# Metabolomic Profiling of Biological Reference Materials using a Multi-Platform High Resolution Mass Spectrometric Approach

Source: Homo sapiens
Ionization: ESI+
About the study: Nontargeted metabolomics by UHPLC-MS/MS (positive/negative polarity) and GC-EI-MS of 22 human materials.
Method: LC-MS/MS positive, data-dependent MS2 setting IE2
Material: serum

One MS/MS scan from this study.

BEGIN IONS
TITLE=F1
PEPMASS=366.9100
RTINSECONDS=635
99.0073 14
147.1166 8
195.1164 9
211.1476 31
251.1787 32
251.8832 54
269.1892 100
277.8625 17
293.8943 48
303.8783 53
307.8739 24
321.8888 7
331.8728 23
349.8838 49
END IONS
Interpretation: Precursor loses NH3 to 349.8838, H2O + NH3 to 331.8728. Fragments with one fitting formula: 147.1166 C11H15+, 99.0073 C4H3O3+. No confident formula. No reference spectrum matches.
